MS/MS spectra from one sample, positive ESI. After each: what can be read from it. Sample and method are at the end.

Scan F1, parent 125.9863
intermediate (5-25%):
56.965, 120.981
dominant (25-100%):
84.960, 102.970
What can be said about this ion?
Likely calcium adduct ion: CaC3H4NO2+. (p = 0.65). Retention 134 s.

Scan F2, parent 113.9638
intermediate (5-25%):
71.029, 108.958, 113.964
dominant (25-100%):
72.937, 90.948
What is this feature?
Likely iron adduct ion: FeC2H4NO+. (p = 0.97). Retention 139 s.

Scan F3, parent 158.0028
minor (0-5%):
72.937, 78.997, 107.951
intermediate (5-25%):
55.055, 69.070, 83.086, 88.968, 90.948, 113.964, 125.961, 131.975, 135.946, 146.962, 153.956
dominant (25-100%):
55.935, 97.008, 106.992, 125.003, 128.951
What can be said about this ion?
No formula scored well. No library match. Retention 141 s.

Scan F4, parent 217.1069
minor (0-5%):
112.047
intermediate (5-25%):
55.055 [C4H7+], 83.049 [C5H7O+], 89.060 [C4H9O2+], 101.060 [C5H9O2+], 156.074, 172.952, 174.085, 194.944, 199.097 [C10H15O4+]
dominant (25-100%):
111.044 [C6H7O2+], 129.055 [C6H9O3+], 155.070 [C8H11O3+], 173.081 [C8H13O4+], 217.107 [precursor]
Annotation?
[M+H]+ of C10H16O5; best candidate, uncertain: Lactone G (AA-DEG), O=C1CCCCC(=O)OCCOCCO1. (p = 0.63). Retention 144 s.
Possible structures for C10H16O5 [M+H]+ (probability): Lactone G (AA-DEG), O=C1CCCCC(=O)OCCOCCO1, p=0.63; none of these, p=0.37

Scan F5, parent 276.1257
minor (0-5%):
56.050 [C3H6N+], 69.070 [C5H9+], 97.065 [C6H9O+], 119.086 [C9H11+], 169.068 [C9H13OS+], 213.117
intermediate (5-25%):
67.055 [C5H7+], 76.022 [C2H6NS+], 86.006 [C3H4NS+], 86.990 [C3H3OS+], 93.070 [C7H9+], 97.011 [C5H5S+], 109.101 [C8H13+], 132.012 [C4H6NO2S+], 135.080 [C9H11O+], 137.096 [C9H13O+], 151.057 [C9H11S+], 154.123 [C9H16NO+], 172.133 [C9H18NO2+], 177.073 [C11H13S+], 195.084 [C11H15OS+], 213.097, 223.079 [C12H15O2S+], 230.121 [C11H20NO2S+], 258.115 [C12H20NO3S+], 259.103
dominant (25-100%):
212.110 [C11H18NOS+], 276.126 [precursor]
Which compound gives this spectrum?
[M+H]+ of C12H21NO4S; best candidate, uncertain: 2-(7-carboxyheptyl)-1,3-thiazolidine-4-carboxylic acid, O=C(O)CCCCCCCC1NC(C(=O)O)CS1. Class: Carboxylic acids and derivatives. (p = 0.68). Retention 144 s.
Possible structures for C12H21NO4S [M+H]+ (probability): 2-(7-carboxyheptyl)-1,3-thiazolidine-4-carboxylic acid, O=C(O)CCCCCCCC1NC(C(=O)O)CS1, p=0.68; none of these, p=0.32

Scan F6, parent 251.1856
minor (0-5%):
193.084
intermediate (5-25%):
57.034 [C3H5O+], 117.091 [C6H13O2+]
dominant (25-100%):
59.050 [C3H7O+]
What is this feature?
[M+H]+ of C12H26O5; best candidate, uncertain: Tetrapropylene glycol, CC(O)COC(C)COC(C)COC(C)CO. Class: Organooxygen compounds. (p = 0.52). Retention 146 s.
Possible structures for C12H26O5 [M+H]+ (probability): Tetrapropylene glycol, CC(O)COC(C)COC(C)COC(C)CO, p=0.52; CC(O)COCC(C)OC(C)COCC(C)O, p=0.07; 1-[2-[2-(2-hydroxypropoxy)propoxy]propoxy]propan-2-ol, CC(O)COCC(C)OCC(C)OCC(C)O, p=0.06; 3-[3-[3-(3-hydroxypropoxy)propoxy]propoxy]propan-1-ol, OCCCOCCCOCCCOCCCO, p=0.04; none of these, p=0.31

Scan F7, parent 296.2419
minor (0-5%):
136.063
intermediate (5-25%):
57.034 [C3H5O+], 175.136, 252.193
dominant (25-100%):
59.050 [C3H7O+], 117.091 [C6H13O2+], 251.185 [C12H27O5+]
Annotation?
Likely formula C14H30O5 ([M+NH4]+, ion C14H34NO5+). (p = 0.70). Retention 148 s.
Possible structures for C14H30O5 [M+NH4]+ (probability): CCOCC(C)OCC(C)OCC(C)OCC(C)O, p=0.27; 2-[2-[2-(2-ethoxypropoxy)propoxy]propoxy]propan-1-ol, CCOC(C)COC(C)COC(C)COC(C)CO, p=0.08; CCOCCCOCCCOCCCOCCCO (in silico), p=0.03; none of these, p=0.62

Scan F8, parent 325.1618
minor (0-5%):
57.034 [C3H5O+], 72.081, 75.044 [C3H7O2+], 86.097, 87.045 [C4H7O2+], 103.076 [C5H11O2+], 120.082, 123.082, 139.077, 141.093, 147.104, 149.904, 209.080, 219.137 [C14H19O2+], 221.118 [C13H17O3+], 253.144 [C14H21O4+], 268.127, 308.156
intermediate (5-25%):
59.050 [C3H7O+], 89.060 [C4H9O2+], 123.043 [C7H7O2+], 133.088, 181.086 [C10H13O3+], 237.146 [C12H22NaO3+], 249.112, 307.152 [C15H24NaO5+]
dominant (25-100%):
267.124, 325.162 [precursor]
Best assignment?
Ion formula probably C15H26NaO6+. This spectrum alone may not be enough to confirm it. (p = 0.68). Retention 150 s.

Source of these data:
Source: Mus musculus
MS platform: Q-Exactive
Preparation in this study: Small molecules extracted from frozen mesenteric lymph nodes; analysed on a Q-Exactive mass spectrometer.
Sample metadata: material: mesenteric lymph node; latitude and longitude as deposited: 32.84 N, 117.26 W; genotype: LDLR knockout; treatment: IHH exposure in chamber; medium: high-fat diet; time: 4 weeks
Study: Mouse Mesenteric Lymph Node Metabolites
Keywords: Mouse, Lymph Node
MassIVE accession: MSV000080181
